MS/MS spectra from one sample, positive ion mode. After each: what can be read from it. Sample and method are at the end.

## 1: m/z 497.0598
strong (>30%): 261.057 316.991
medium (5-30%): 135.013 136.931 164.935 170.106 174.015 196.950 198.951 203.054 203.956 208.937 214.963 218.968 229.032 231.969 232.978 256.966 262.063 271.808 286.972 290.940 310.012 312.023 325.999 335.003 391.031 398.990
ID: Neutral losses: C6H10O5 to 335.003, C6H12O6 to 316.991. Formula: undetermined. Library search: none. Retention time: 0.3 min.

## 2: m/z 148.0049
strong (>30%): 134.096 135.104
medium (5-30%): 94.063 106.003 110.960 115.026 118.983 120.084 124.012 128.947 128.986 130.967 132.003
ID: Best ion formula, uncertain: C2H7NNaO3S+. Some main peaks are unassigned, so the spectrum may be mixed. Retention time: 1.9 min.

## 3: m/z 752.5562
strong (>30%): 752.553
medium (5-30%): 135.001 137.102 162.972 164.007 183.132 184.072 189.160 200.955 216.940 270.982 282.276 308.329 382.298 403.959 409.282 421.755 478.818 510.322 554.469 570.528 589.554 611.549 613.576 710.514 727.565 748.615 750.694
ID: Tentatively the lipid PE O-36:2 (C41H80NO7P, [M+Na]+). This ion alone may not settle the call. Retention time: 12.5 min.
Fragment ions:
- 164.007 C2H8NNaO4P+
- 200.955 C4H3NaO6P+
- 282.276 C18H36NO+
- 308.329 C21H42N+
- 710.514 C38H74NNaO7P+ (C3H6 lost)
- 752.553 precursor

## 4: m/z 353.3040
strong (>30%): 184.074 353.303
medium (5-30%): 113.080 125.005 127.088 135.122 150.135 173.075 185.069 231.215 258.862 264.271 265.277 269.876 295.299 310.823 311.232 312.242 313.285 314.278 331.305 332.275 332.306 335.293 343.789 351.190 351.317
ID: Neutral losses: H2O to 335.293. Small ions: 127.088 C6H11N2O+. Formula: undetermined. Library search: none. Retention time: 12.5 min.

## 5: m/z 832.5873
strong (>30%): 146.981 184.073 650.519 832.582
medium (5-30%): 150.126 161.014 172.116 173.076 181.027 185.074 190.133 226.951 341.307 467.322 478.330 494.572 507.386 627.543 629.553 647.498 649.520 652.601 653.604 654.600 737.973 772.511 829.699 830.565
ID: Best ion formula, uncertain: C46H84NNaO8P+. Retention time: 13.2 min.
Fragment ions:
- 146.981 C2H5NaO4P+
- 173.076 C6H14NaO4+
- 467.322 C25H49NaO4P+
- 832.582 precursor

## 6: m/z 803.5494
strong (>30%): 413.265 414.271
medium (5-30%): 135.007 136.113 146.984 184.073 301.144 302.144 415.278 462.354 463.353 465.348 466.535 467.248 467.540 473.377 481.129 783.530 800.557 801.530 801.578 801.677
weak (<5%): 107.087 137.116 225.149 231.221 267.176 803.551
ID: Best ion formula, uncertain: C48H76NaO8+. Retention time: 13.3 min.
Fragment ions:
- 225.149 C13H21O3+
- 267.176 C19H23O+
- 301.144 C18H21O4+
- 415.278 C24H40NaO4+

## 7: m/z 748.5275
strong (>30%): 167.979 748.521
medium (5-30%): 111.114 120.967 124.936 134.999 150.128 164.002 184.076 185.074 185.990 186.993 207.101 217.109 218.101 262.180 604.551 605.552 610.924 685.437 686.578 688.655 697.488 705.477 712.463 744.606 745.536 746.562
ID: Tentative formulas, best first: C41H76NNaO7P+, score 0.10. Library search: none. Retention time: 13.4 min.

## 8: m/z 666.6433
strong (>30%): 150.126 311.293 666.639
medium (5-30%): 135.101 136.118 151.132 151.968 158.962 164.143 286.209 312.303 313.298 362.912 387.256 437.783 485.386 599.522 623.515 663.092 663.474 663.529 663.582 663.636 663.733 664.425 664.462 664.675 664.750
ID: Best ion formula, uncertain: C42H84NO4+. Retention time: 14.1 min.
Fragment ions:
- 135.101 C6H15O3+
- 150.126 C10H16N+
- 164.143 C11H18N+
- 311.293 C20H39O2+
- 666.639 precursor

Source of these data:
Organism or sample type: Lactobacillus fermentum
Acquired on: maXis
Sample metadata: material: biofilm extract
Data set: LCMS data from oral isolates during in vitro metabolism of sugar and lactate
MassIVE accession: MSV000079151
